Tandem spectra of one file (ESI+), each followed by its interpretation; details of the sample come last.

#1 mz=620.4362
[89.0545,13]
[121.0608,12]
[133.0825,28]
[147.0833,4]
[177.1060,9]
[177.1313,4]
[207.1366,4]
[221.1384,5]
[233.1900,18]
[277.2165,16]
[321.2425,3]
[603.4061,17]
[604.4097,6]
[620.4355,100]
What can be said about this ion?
Likely formula C32H58O10 ([M+NH4]+, ion C32H62NO10+). Eluted at 8.3 min.

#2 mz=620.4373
[89.0567,18]
[121.0615,4]
[133.0857,5]
[147.0842,4]
[165.0862,6]
[177.1091,14]
[199.0866,3]
[233.1899,26]
[234.1947,3]
[277.2156,16]
[278.2157,4]
[603.4086,21] <C32H59O10+ (NH3 lost)>
[604.4127,8]
[620.4373,100] <C32H62NO10+ precursor>
What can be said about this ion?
Likely formula C32H58O10 ([M+NH4]+, ion C32H62NO10+). Likely class: Phenol ethers. Eluted at 8.4 min.
Ranked candidates for C32H58O10 [M+NH4]+: 0.49 CCCCCCCCc1ccc(OCCOCCOCCOCCOCCOCCOCCOCCOCCO)cc1 | 0.04 CC(C)CCCCCc1ccc(OCCOCCOCCOCCOCCOCCOCCOCCOCCO)cc1 | 0.47 not listed

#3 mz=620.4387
[89.0553,13]
[121.0618,3]
[133.0846,11]
[134.0861,4]
[165.0922,4]
[233.1911,15]
[263.1500,3]
[277.2162,10]
[278.2157,4]
[279.1650,4]
[309.1846,4] <C21H25O2+>
[603.4130,15] <C32H59O10+ (NH3 lost)>
[604.4115,11]
[620.4401,100] <C32H62NO10+ precursor>
Best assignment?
Ion formula probably C32H62NO10+. Eluted at 8.4 min.

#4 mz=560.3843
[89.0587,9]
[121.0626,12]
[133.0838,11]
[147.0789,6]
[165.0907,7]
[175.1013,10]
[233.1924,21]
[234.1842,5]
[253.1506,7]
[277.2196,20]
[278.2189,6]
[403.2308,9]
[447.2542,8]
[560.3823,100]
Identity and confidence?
Ion formula probably C29H54NO9+. This spectrum alone may not be enough to confirm it. Eluted at 8.4 min.

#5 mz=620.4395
[87.0412,3]
[89.0555,14]
[119.0859,3] <C9H11+>
[133.0830,6]
[147.0795,6]
[165.0889,5]
[177.1104,5]
[233.1904,19]
[234.2037,3] <C12H28NO3+>
[277.2193,13]
[491.2821,4] <C24H43O10+>
[603.4127,24] <C32H59O10+ (NH3 lost)>
[604.4209,4]
[620.4406,100] <C32H62NO10+ precursor>
Annotation?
Tentatively Igepal CA, CC(C)(C)CC(C)(C)c1ccc(OCCOCCOCCOCCOCCOCCOCCOCCOCCO)cc1 (C32H58O10, [M+NH4]+). Likely class: Benzene and substituted derivatives. Eluted at 8.4 min.
Ranked candidates for C32H58O10 [M+NH4]+: 0.55 Igepal CA, CC(C)(C)CC(C)(C)c1ccc(OCCOCCOCCOCCOCCOCCOCCOCCOCCO)cc1 | 0.13 CCCCCCCCc1ccc(OCCOCCOCCOCCOCCOCCOCCOCCOCCO)cc1 | 0.32 not listed

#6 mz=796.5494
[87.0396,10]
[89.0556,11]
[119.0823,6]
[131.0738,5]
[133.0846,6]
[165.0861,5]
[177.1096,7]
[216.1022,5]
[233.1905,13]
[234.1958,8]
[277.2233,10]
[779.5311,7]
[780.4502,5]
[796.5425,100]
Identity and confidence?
Ion formula probably C40H78NO14+. This scan alone may not settle the call. Eluted at 8.4 min.

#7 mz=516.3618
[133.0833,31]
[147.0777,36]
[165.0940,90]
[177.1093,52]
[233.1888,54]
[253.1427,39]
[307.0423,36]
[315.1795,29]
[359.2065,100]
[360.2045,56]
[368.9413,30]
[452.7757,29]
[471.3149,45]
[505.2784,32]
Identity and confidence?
Ion formula probably C28H51O8+. The selected precursor is its M+1 isotope peak. Eluted at 8.4 min.

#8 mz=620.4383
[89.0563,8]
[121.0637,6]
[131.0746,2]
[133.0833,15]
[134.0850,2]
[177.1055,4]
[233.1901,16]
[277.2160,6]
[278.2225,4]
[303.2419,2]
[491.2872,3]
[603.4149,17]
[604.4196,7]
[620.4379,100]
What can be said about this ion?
Ion formula probably C32H62NO10+. Eluted at 8.4 min.

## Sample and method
Instrument: maXis 4G
Study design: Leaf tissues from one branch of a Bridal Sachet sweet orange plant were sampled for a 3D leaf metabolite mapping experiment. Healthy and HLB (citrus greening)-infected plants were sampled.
Run type: blank
Project: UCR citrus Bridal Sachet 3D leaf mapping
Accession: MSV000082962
